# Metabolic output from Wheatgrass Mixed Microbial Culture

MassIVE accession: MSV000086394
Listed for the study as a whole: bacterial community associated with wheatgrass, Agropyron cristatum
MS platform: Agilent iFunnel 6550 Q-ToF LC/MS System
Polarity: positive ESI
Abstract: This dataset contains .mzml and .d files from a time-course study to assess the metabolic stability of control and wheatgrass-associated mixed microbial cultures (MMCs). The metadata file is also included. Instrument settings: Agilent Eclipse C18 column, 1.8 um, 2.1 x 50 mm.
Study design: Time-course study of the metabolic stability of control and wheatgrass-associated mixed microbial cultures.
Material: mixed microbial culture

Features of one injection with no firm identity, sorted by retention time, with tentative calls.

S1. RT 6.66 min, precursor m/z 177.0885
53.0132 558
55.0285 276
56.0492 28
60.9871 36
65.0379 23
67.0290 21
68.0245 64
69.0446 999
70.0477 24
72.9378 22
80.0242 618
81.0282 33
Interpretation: Formula candidates: C7H9N6+ (82% of fragment height). The first would be C7H8N6 as [M+H]+. Under C7H9N6+: peaks explained: 80.0242 C3H2N3+, 69.0446 C3H5N2+, 55.0285 C2H3N2+, 53.0132 C2HN2+.

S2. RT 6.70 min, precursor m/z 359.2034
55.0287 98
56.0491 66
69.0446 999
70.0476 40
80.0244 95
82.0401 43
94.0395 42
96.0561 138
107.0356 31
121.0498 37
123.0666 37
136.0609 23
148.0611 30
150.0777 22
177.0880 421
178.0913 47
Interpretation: Formula candidates: C14H27N6O5+ (92% of fragment height). By mass alone: 69.0446 C3H5N2+, 56.0491 C3H6N+, 55.0287 C2H3N2+.

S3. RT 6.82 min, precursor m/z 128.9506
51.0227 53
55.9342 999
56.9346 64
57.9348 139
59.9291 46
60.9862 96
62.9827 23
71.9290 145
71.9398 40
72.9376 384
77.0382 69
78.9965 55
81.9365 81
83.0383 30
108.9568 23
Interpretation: Reads as inorganic or metal-containing ion. Estimated probability 0.80.

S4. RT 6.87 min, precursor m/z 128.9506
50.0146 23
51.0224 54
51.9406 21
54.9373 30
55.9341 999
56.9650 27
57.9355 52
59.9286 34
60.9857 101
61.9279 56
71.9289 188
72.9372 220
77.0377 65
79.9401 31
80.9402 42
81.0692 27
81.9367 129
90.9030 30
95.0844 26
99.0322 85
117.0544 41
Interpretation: Reads as inorganic or metal-containing ion. Estimated probability 0.80.

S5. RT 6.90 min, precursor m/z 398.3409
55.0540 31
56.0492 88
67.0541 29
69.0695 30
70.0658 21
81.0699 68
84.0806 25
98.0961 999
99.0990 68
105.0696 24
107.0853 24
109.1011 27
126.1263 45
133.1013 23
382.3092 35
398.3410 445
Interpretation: [M+H]+ of C27H43NO; a weak lead is Solanidine, CC1CCC2C(C)C3C(CC4C5CC=C6CC(O)CCC6(C)C5CCC43C)N2C1 or something close to it. Likely class: Steroids and steroid derivatives. Estimated probability 0.66.
Annotated peaks: 398.3410 = precursor; 98.0961 = C6H12N+; 81.0699 = C6H9+; 56.0492 = C3H6N+
Possible structures for C27H43NO [M+H]+ (probability): Solanidine, CC1CCC2C(C)C3C(CC4C5CC=C6CC(O)CCC6(C)C5CCC43C)N2C1 (0.48); CC1CCC2C(C)C3(C)C4CCC5C(CC=C6CC(O)CCC65C)C4CC3N2C1 (0.07); CC1CCC2C(C)C3CCC4C5CC=C6CC(O)CCC6(C)C5CCC34CN2C1 (0.06); Veralinine, CC1CCC(C(C)C2(C)CCC3C2=CCC2C3CC=C3CC(O)CCC32C)NC1 (0.05); CC1CCC2C(C)C3CCC4C(CC5C4CC=C4CC(O)CCC45C)C3CN2C1 (0.04); none of these (0.30)

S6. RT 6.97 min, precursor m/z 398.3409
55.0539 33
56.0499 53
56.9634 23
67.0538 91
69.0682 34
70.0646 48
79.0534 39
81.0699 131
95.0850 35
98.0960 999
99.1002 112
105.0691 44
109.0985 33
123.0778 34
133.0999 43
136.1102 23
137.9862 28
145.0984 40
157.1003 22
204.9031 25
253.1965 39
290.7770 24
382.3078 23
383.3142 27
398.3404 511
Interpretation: [M+H]+ of C27H43NO; a weak lead is Solanidine, CC1CCC2C(C)C3C(CC4C5CC=C6CC(O)CCC6(C)C5CCC43C)N2C1 or something close to it. Likely class: Steroids and steroid derivatives. Estimated probability 0.64.
Annotated peaks: 398.3404 = precursor; 105.0691 = C8H9+; 98.0960 = C6H12N+; 81.0699 = C6H9+; 70.0646 = C4H8N+; 67.0538 = C5H7+; 56.0499 = C3H6N+
Possible structures for C27H43NO [M+H]+ (probability): Solanidine, CC1CCC2C(C)C3C(CC4C5CC=C6CC(O)CCC6(C)C5CCC43C)N2C1 (0.47); CC1CCC2C(C)C3(C)C4CCC5C(CC=C6CC(O)CCC65C)C4CC3N2C1 (0.07); CC1CCC2C(C)C3CCC4C5CC=C6CC(O)CCC6(C)C5CCC34CN2C1 (0.06); Veralinine, CC1CCC(C(C)C2(C)CCC3C2=CCC2C3CC=C3CC(O)CCC32C)NC1 (0.05); CC1CCC2C(C)C3CCC4C(CC5C4CC=C4CC(O)CCC45C)C3CN2C1 (0.04); none of these (0.31)

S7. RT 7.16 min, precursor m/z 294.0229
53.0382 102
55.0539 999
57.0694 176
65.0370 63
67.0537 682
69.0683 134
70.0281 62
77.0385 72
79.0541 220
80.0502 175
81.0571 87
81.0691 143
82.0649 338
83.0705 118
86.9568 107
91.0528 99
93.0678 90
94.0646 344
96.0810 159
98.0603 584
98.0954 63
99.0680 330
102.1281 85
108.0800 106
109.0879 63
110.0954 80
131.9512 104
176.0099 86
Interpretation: Likely formula C11H13NO3S2 ([M+Na]+, ion C11H13NNaO3S2+). Another ion of the same compound would help confirm this. Estimated probability 0.90.
Annotated peaks: 110.0954 = C7H12N+; 108.0800 = C7H10N+; 98.0603 = C5H8NO+; 96.0810 = C6H10N+; 94.0646 = C6H8N+; 82.0649 = C5H8N+; 81.0691 = C6H9+; 80.0502 = C5H6N+; 79.0541 = C6H7+; 77.0385 = C6H5+; 70.0281 = C3H4NO+; 67.0537 = C5H7+; 57.0694 = C4H9+; 55.0539 = C4H7+; 53.0382 = C4H5+

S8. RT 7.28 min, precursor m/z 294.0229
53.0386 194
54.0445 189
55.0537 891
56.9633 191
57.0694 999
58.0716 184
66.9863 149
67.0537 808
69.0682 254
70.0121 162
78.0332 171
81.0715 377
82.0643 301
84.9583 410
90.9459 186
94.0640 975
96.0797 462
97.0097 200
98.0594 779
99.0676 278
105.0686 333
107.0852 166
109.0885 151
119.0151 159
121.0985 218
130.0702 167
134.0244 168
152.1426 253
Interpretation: Likely formula C11H13NO3S2 ([M+Na]+, ion C11H13NNaO3S2+). Another ion of the same compound would help confirm this. Estimated probability 0.89.
Annotated peaks: 134.0244 = C7H4NO2+; 119.0151 = C4H7O2S+; 107.0852 = C8H11+; 98.0594 = C5H8NO+; 97.0097 = C5H5S+; 96.0797 = C6H10N+; 94.0640 = C6H8N+; 82.0643 = C5H8N+; 78.0332 = C5H4N+; 67.0537 = C5H7+; 57.0694 = C4H9+; 55.0537 = C4H7+; 53.0386 = C4H5+

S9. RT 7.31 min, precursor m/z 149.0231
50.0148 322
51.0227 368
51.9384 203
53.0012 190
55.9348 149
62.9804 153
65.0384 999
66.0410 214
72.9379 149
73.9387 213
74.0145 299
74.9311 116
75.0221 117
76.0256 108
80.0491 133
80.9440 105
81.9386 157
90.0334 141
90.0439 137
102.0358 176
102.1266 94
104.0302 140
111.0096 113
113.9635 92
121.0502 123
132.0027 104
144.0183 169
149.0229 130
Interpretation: Composition C8H5O3+; not identified further. Much of the strong signal is not assigned to this ion.

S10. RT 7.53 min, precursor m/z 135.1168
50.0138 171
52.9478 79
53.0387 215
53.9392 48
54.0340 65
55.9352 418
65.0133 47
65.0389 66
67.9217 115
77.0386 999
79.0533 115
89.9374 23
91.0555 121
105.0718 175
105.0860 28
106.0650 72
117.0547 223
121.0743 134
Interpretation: Composition C10H15+; not identified further.

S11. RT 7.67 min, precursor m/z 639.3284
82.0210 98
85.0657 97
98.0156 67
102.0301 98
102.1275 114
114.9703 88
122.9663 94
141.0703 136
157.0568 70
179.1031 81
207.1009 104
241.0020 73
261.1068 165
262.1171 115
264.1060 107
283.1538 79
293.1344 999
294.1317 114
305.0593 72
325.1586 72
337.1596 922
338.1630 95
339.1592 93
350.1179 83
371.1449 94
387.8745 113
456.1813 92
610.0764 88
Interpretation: By mass alone: 141.0703 C11H9+, 102.1275 C6H16N+.

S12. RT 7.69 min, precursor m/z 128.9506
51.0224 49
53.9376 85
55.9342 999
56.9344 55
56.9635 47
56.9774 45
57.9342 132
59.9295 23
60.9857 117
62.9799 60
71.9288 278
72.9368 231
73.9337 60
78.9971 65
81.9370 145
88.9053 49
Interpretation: Reads as inorganic or metal-containing ion. Estimated probability 0.80.

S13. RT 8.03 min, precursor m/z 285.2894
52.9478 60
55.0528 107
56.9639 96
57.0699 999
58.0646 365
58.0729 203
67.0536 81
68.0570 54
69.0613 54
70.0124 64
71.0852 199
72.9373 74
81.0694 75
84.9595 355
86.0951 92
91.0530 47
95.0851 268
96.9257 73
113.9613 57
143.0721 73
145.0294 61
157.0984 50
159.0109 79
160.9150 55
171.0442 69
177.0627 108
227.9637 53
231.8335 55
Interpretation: Likely formula C17H36N2O ([M+H]+, ion C17H37N2O+). Estimated probability 0.83.
Annotated peaks: 95.0851 = C7H11+; 81.0694 = C6H9+; 71.0852 = C5H11+; 67.0536 = C5H7+; 58.0646 = C3H8N+; 57.0699 = C4H9+
Possible structures for C17H36N2O [M+H]+ (probability): N-[3-(Dimethylamino)propyl]dodecanamide, CCCCCCCCCCCC(=O)NCCCN(C)C (0.16); none of these (0.84)

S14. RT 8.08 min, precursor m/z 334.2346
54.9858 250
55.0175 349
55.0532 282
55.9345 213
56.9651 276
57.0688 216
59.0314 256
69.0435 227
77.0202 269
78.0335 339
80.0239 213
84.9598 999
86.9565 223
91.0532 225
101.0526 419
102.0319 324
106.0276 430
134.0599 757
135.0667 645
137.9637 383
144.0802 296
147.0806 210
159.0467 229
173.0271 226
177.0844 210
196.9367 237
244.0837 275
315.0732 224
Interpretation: By mass alone: 80.0239 C3H2N3+, 78.0335 C5H4N+, 55.0175 C3H3O+.

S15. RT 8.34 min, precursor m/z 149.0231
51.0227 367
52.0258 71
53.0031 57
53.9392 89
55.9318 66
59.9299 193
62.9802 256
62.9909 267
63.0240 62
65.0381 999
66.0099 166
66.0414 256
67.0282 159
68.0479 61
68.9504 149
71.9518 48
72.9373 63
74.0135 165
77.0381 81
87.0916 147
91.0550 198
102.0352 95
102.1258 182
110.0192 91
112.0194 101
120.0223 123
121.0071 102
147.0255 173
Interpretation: Composition C8H5O3+; not identified further. Much of the strong signal is not assigned to this ion.

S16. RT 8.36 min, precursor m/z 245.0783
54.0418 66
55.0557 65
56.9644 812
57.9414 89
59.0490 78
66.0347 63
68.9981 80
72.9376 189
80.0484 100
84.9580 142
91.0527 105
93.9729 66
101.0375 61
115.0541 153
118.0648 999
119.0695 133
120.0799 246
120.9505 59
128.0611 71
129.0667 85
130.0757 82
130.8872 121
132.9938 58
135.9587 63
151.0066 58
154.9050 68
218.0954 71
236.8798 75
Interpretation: By mass alone: 115.0541 C9H7+, 59.0490 C3H7O+.

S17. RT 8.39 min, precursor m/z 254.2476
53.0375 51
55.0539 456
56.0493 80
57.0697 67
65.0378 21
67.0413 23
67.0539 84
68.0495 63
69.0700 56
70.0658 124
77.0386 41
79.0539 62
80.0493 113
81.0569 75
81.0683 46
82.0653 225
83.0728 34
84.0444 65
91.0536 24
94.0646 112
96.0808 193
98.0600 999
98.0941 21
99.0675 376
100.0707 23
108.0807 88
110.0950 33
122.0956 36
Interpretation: Likely formula C16H31NO ([M+H]+, ion C16H32NO+). Estimated probability 0.85.
Annotated peaks: 108.0807 = C7H10N+; 98.0600 = C5H8NO+; 96.0808 = C6H10N+; 94.0646 = C6H8N+; 84.0444 = C4H6NO+; 82.0653 = C5H8N+; 80.0493 = C5H6N+; 79.0539 = C6H7+; 77.0386 = C6H5+; 70.0658 = C4H8N+; 69.0700 = C5H9+; 68.0495 = C4H6N+; 67.0539 = C5H7+; 57.0697 = C4H9+; 56.0493 = C3H6N+; 55.0539 = C4H7+

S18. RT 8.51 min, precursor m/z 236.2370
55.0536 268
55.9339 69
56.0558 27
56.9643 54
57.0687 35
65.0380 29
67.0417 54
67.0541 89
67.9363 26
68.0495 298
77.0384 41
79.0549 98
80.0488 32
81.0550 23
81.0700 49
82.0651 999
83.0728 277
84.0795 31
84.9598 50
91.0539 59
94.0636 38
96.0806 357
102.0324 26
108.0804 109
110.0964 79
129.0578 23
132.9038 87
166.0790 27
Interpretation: Likely formula C16H29N ([M+H]+, ion C16H30N+). Estimated probability 0.82.
Annotated peaks: 110.0964 = C7H12N+; 108.0804 = C7H10N+; 96.0806 = C6H10N+; 91.0539 = C7H7+; 82.0651 = C5H8N+; 81.0700 = C6H9+; 79.0549 = C6H7+; 77.0384 = C6H5+; 68.0495 = C4H6N+; 67.0541 = C5H7+; 55.0536 = C4H7+
Possible structures for C16H29N [M+H]+ (probability): CCCCCCC=CCCCC1CCN=C1C (in silico) (0.12); none of these (0.88)

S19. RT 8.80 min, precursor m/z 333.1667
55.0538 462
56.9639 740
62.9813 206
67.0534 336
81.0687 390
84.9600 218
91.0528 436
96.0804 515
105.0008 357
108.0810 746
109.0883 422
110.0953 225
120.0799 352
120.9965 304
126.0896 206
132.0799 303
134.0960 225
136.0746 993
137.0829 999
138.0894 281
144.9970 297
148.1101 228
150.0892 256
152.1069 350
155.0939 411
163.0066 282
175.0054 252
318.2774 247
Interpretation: Tentative composition C15H21N6O3+. Estimated probability 0.58.
Annotated peaks: 152.1069 = C9H14NO+; 150.0892 = C7H10N4+•; 138.0894 = C6H10N4+•; 136.0746 = C8H10NO+; 134.0960 = C9H12N+; 132.0799 = C9H10N+; 120.0799 = C8H10N+; 110.0953 = C7H12N+; 108.0810 = C7H10N+; 96.0804 = C6H10N+; 67.0534 = C5H7+; 55.0538 = C4H7+
Possible structures for C15H20N6O3 [M+H]+ (probability): CN(C)c1cccc(Oc2nnnn2C2COC3C(N)COC32)c1 (0.32); none of these (0.68)
